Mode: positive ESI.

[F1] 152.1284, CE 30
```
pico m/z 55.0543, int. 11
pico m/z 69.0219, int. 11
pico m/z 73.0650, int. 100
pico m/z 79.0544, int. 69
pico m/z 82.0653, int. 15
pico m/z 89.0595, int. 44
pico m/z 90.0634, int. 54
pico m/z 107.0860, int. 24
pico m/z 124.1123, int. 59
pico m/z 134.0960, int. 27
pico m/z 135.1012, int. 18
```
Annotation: Likely 2-(2-Ethoxyethoxy)ethanol, CCOCCOCCO (C6H14O3, [M+NH4]+). RT 1.2 min.

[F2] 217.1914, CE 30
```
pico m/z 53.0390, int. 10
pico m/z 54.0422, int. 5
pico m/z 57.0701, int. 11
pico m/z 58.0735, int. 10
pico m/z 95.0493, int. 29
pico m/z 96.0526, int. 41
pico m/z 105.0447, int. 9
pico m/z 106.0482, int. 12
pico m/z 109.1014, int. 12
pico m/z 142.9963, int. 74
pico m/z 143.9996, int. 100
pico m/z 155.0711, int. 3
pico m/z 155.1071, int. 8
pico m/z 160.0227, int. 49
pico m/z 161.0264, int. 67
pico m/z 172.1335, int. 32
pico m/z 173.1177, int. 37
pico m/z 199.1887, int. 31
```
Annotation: Ion formula probably C11H25N2O2+. Another ion of the same compound would help confirm this. Much of the strong signal is not assigned to this ion. RT 1.2 min.

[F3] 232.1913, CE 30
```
pico m/z 55.0546, int. 36 C4H7+
pico m/z 57.0703, int. 32 C4H9+
pico m/z 67.0544, int. 18 C5H7+
pico m/z 69.0701, int. 94 C5H9+
pico m/z 71.0857, int. 9 C5H11+
pico m/z 72.0446, int. 37 C3H6NO+
pico m/z 81.0700, int. 38 C6H9+
pico m/z 83.0857, int. 100 C6H11+
pico m/z 86.0600, int. 19 C4H8NO+
pico m/z 93.0699, int. 22 C7H9+
pico m/z 95.0859, int. 37 C7H11+
pico m/z 97.0650, int. 29 C6H9O+
pico m/z 97.1012, int. 15 C7H13+
pico m/z 100.0756, int. 29 C5H10NO+
pico m/z 107.0858, int. 24 C8H11+
pico m/z 109.1012, int. 16 C8H13+
pico m/z 111.0804, int. 19 C7H11O+
pico m/z 114.0919, int. 28 C6H12NO+
pico m/z 121.1013, int. 21 C9H13+
pico m/z 128.1071, int. 17 C7H14NO+
pico m/z 141.0005, int. 19
pico m/z 142.0036, int. 28
pico m/z 149.1327, int. 25 C11H17+ (CH9NO3 lost)
pico m/z 158.0272, int. 23
pico m/z 159.0314, int. 33
pico m/z 197.8376, int. 9
pico m/z 197.8575, int. 8
pico m/z 215.0929, int. 50
```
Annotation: Ion C12H26NO3+, likely [M+H]+ of C12H25NO3; structure open. RT 1.2 min.

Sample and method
Species: Homo sapiens
Mass spectrometer: Thermo Q Exactive Plus Orbitrap
Material: jejunum lumen supernatant
Time: time point 20
Method: HILIC, positive mode
Sample metadata: factor: Time point 20
Data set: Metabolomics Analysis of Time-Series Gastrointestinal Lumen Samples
